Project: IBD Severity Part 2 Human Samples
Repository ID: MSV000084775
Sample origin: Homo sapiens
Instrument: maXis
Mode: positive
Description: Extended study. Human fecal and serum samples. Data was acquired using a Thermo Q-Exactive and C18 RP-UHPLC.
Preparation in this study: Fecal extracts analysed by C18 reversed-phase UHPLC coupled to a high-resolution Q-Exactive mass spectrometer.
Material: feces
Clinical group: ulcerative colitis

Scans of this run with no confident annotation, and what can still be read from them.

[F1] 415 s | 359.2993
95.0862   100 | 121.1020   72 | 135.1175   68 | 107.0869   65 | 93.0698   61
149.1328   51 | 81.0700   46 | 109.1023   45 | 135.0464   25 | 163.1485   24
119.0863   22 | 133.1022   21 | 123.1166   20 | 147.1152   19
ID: Tentative composition C24H39O2+. This scan alone may not settle the call. (p = 0.86).
Peaks:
  163.1485 C12H19+
  149.1328 C11H17+
  147.1152 C11H15+
  135.1175 C10H15+
  133.1022 C10H13+
  123.1166 C9H15+
  121.1020 C9H13+
  119.0863 C9H11+
  109.1023 C8H13+
  107.0869 C8H11+
  95.0862 C7H11+
  93.0698 C7H9+
  81.0700 C6H9+

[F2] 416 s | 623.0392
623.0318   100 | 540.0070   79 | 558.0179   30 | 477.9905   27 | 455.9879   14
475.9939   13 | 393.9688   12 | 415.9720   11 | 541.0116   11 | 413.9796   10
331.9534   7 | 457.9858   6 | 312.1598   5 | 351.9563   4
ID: Likely inorganic or metal-containing ion. This scan alone may not settle the call. (p = 0.76)

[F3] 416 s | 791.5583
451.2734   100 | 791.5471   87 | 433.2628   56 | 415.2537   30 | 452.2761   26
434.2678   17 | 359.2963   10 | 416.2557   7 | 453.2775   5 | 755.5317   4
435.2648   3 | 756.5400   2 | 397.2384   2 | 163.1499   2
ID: Tentative composition C48H80KO6+. Another ion of the same compound would help confirm this. Much of the strong signal is not assigned to this ion.

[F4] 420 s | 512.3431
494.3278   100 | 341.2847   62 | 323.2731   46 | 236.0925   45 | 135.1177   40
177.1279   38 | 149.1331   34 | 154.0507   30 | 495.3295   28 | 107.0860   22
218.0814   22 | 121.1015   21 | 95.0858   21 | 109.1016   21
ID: Tentative composition C31H46NO5+. This scan alone may not settle the call. (p = 0.70).
Possible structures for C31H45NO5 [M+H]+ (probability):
  CC(CCC(=O)Nc1ccc(O)c(C(=O)O)c1)C1CCC2C3CCC4CC(O)CCC4(C)C3CCC12C (in silico), p=0.11
  CC(CCC(=O)Nc1ccc(O)c(C(=O)O)c1)C1CCC2C3C(O)CC4CCCCC4(C)C3CCC12C, p=0.04
  not listed, p=0.85
Peaks:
  494.3278 C31H44NO4+
  341.2847 C24H37O+
  323.2731 C24H35+
  236.0925 C12H14NO4+
  218.0814 C12H12NO3+
  177.1279 C12H17O+
  154.0507 C7H8NO3+
  149.1331 C11H17+
  135.1177 C10H15+
  121.1015 C9H13+
  109.1016 C8H13+
  107.0860 C8H11+
  95.0858 C7H11+

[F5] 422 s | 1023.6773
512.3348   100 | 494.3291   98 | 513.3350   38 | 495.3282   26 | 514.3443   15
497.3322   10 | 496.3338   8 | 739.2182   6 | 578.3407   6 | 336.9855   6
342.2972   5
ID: Tentative composition C62H91N2O10+. (p = 0.90).
Peaks:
  578.3407 C35H48NO6+
  342.2972 C20H40NO3+

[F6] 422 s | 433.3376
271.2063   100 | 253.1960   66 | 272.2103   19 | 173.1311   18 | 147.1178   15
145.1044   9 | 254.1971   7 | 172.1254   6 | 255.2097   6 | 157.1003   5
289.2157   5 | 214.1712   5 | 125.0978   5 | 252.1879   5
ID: Tentatively Gitogenin, CC1CCC2(OC1)OC1CC3C4CCC5CC(O)C(O)CC5(C)C4CCC3(C)C1C2C or a related isomer (C27H44O4, [M+H]+). (p = 0.51).
Possible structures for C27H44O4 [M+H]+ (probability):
  Gitogenin, CC1CCC2(OC1)OC1CC3C4CCC5CC(O)C(O)CC5(C)C4CCC3(C)C1C2C, p=0.39
  Rockogenin, CC1CCC2(OC1)OC1CC3C4CCC5CC(O)CCC5(C)C4CC(O)C3(C)C1C2C, p=0.07
  Chlorogenin, CC1CCC2(OC1)OC1CC3C4CC(O)C5CC(O)CCC5(C)C4CCC3(C)C1C2C, p=0.05
  5beta-spirostan-1beta,3alpha-diol, CC1CCC2(OC1)OC1CC3C4CCC5CC(O)CC(O)C5(C)C4CCC3(C)C1C2C, p=0.04
  not listed, p=0.45
Peaks:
  289.2157 C19H29O2+
  271.2063 C19H27O+
  255.2097 C19H27+
  173.1311 C13H17+
  157.1003 C12H13+
  147.1178 C11H15+

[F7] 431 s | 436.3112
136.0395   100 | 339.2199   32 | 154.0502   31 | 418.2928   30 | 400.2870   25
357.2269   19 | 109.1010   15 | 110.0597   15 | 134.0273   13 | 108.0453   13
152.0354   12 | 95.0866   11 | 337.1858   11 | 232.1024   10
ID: Likely formula C25H41NO5 ([M+H]+, ion C25H42NO5+). This scan alone may not settle the call. (p = 0.93).
Possible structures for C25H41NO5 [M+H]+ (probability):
  CCCCCCC(O)CCCCCCCCCCC(=O)Nc1ccc(O)c(C(=O)O)c1 (in silico), p=0.19
  not listed, p=0.81
Peaks:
  418.2928 C25H40NO4+
  400.2870 C25H38NO3+
  154.0502 C7H8NO3+
  136.0395 C7H6NO2+
  110.0597 C6H8NO+
  109.1010 C8H13+
  108.0453 C6H6NO+
  95.0866 C7H11+

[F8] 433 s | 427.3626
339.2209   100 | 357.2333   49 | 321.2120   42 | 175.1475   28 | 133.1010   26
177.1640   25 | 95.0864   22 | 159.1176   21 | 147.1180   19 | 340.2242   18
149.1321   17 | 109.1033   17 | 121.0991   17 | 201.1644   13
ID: Tentative composition C29H47O2+. This scan alone may not settle the call. Much of the strong signal is not assigned to this ion.

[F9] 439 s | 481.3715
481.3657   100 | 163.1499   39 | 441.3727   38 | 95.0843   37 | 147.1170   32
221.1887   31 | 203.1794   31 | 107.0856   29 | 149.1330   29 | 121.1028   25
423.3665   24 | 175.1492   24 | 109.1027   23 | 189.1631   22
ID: Likely formula C30H50O3 ([M+Na]+, ion C30H50NaO3+). This scan alone may not settle the call. (p = 0.74).
Peaks:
  481.3657 C30H50NaO3+ precursor
  203.1794 C15H23+
  189.1631 C14H21+
  175.1492 C13H19+
  149.1330 C11H17+
  147.1170 C11H15+
  107.0856 C8H11+

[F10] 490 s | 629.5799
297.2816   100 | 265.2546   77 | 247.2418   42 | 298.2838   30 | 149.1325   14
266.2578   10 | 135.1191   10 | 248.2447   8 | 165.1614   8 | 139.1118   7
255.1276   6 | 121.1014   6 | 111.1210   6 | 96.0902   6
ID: Ion formula C38H77O6+; adduct and structure open. This scan alone may not settle the call.

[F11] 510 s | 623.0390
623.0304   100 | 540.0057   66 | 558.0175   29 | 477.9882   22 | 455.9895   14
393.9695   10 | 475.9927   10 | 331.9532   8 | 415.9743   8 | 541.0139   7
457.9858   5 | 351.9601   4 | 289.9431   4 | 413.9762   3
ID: Likely inorganic or metal-containing ion. This scan alone may not settle the call. (p = 0.75)

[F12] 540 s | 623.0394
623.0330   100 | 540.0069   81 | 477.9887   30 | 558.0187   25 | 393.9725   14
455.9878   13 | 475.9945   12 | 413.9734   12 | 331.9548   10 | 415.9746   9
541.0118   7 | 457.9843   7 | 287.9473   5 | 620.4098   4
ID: Likely inorganic or metal-containing ion. This scan alone may not settle the call. (p = 0.74)

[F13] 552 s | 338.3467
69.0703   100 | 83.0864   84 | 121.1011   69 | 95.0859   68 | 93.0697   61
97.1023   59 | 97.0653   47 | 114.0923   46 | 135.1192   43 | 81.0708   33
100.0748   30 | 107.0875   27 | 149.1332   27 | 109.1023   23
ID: Tentative composition C22H44NO+. This scan alone may not settle the call. (p = 0.76).
Peaks:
  149.1332 C11H17+
  121.1011 C9H13+
  114.0923 C6H12NO+
  109.1023 C8H13+
  100.0748 C5H10NO+
  97.1023 C7H13+
  97.0653 C6H9O+
  95.0859 C7H11+
  93.0697 C7H9+
  83.0864 C6H11+
  81.0708 C6H9+
  69.0703 C5H9+

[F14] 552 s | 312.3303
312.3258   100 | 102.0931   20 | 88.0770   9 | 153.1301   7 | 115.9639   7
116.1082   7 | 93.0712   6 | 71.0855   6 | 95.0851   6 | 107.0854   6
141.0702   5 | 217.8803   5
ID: Tentative composition C20H42NO+. This scan alone may not settle the call.

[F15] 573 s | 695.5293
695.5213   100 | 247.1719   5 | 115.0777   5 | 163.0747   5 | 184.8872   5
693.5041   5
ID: Tentative composition C42H72NaO6+. This scan alone may not settle the call.

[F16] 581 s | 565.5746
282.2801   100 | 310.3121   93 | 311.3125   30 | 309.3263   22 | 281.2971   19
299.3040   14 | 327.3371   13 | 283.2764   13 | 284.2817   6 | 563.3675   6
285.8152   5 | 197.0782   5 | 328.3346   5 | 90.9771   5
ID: Likely N-[2-(hexadecanoylamino)ethyl]octadecanamide, CCCCCCCCCCCCCCCCCC(=O)NCCNC(=O)CCCCCCCCCCCCCCC or a close isomer (C36H72N2O2, [M+H]+). (p = 0.73).
Possible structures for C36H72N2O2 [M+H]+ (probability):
  N-[2-(hexadecanoylamino)ethyl]octadecanamide, CCCCCCCCCCCCCCCCCC(=O)NCCNC(=O)CCCCCCCCCCCCCCC, p=0.73
  not listed, p=0.27
Peaks:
  327.3371 C20H43N2O+
  310.3121 C20H40NO+
  309.3263 C20H41N2+
  299.3040 C18H39N2O+
  282.2801 C18H36NO+

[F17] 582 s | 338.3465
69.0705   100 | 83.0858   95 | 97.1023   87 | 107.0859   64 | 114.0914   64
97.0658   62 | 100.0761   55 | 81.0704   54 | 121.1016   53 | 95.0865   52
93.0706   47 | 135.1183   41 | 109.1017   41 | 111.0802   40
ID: Likely formula C22H43NO ([M+H]+, ion C22H44NO+). (p = 0.92).
Peaks:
  121.1016 C9H13+
  114.0914 C6H12NO+
  111.0802 C7H11O+
  109.1017 C8H13+
  107.0859 C8H11+
  100.0761 C5H10NO+
  97.1023 C7H13+
  97.0658 C6H9O+
  95.0865 C7H11+
  93.0706 C7H9+
  83.0858 C6H11+
  81.0704 C6H9+
  69.0705 C5H9+

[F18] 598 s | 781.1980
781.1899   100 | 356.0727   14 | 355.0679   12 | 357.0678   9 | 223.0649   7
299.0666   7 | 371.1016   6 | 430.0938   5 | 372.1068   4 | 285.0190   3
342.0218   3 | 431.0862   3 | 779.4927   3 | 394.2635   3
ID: Likely siloxane background ion. This scan alone may not settle the call. (p = 0.93)

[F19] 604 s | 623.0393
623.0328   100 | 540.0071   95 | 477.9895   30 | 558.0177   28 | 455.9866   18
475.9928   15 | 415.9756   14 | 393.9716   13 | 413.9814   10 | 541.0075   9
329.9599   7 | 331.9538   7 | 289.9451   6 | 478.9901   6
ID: Likely inorganic or metal-containing ion. This scan alone may not settle the call. (p = 0.72)

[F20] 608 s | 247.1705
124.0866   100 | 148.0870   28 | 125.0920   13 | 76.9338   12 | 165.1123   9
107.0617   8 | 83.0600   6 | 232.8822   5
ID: Tentative composition C12H19N6+. (p = 0.74).
Peaks:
  165.1123 C8H13N4+
  148.0870 C8H10N3+
  124.0866 C6H10N3+
  83.0600 C4H7N2+

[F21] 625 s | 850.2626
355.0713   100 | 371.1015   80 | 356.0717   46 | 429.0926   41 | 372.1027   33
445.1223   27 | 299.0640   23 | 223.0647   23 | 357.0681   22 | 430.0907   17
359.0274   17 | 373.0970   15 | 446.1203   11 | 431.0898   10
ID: Likely siloxane background ion. (p = 0.95)

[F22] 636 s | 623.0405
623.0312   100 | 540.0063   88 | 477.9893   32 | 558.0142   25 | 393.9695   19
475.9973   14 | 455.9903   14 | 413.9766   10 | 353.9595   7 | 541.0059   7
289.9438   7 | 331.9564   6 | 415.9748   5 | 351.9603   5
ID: Likely inorganic or metal-containing ion. This scan alone may not settle the call. (p = 0.73)

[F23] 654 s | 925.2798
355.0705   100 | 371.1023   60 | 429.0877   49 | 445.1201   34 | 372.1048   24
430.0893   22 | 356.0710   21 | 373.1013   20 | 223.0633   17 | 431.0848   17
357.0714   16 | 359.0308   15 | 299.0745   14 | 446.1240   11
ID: Likely siloxane background ion. (p = 0.95)

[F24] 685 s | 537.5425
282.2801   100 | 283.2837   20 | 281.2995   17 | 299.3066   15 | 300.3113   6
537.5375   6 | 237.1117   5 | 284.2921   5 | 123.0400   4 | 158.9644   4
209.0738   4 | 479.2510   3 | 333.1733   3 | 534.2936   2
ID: Tentatively N-[2-(hexadecanoylamino)ethyl]hexadecanamide, CCCCCCCCCCCCCCCC(=O)NCCNC(=O)CCCCCCCCCCCCCCC or a related isomer (C34H68N2O2, [M+H]+). Likely class: Fatty Acyls. (p = 0.67).
Possible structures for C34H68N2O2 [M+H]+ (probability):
  N-[2-(hexadecanoylamino)ethyl]hexadecanamide, CCCCCCCCCCCCCCCC(=O)NCCNC(=O)CCCCCCCCCCCCCCC, p=0.67
  not listed, p=0.33
Peaks:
  537.5375 C34H69N2O2+ precursor
  299.3066 C18H39N2O+
  284.2921 C18H38NO+
  282.2801 C18H36NO+

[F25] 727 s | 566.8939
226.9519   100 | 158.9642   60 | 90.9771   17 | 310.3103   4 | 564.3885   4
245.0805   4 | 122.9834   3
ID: Likely inorganic or metal-containing ion. (p = 0.80)

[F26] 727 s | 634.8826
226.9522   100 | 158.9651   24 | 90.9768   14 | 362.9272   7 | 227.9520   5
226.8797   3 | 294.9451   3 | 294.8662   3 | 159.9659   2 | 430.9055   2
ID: Likely inorganic or metal-containing ion. (p = 0.80)

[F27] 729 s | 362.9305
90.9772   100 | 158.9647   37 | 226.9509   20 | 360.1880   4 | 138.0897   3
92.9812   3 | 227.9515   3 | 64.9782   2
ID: Likely salt cluster ion: C2H9O10SNa6+. (p = 0.97)

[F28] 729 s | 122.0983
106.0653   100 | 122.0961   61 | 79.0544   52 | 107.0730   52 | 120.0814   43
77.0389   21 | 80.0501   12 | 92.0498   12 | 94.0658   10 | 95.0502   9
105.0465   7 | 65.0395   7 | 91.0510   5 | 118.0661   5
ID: Likely formula C8H11N ([M+H]+, ion C8H12N+). (p = 0.88).
Possible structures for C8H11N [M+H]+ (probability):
  2,4,6-Trimethylpyridine, Cc1cc(C)nc(C)c1, p=0.25
  2,4-Dimethylaniline, Cc1ccc(N)c(C)c1, p=0.07
  N,N-Dimethylaniline, CN(C)c1ccccc1, p=0.04
  not listed, p=0.64
Peaks:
  122.0961 C8H12N+ precursor
  106.0653 C7H8N+
  94.0658 C6H8N+
  92.0498 C6H6N+
  80.0501 C5H6N+
  79.0544 C6H7+
  77.0389 C6H5+
  65.0395 C5H5+

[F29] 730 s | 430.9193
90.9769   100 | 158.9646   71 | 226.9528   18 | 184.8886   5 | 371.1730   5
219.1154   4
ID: Likely salt cluster ion: C6H6O12Na7+. (p = 0.84)
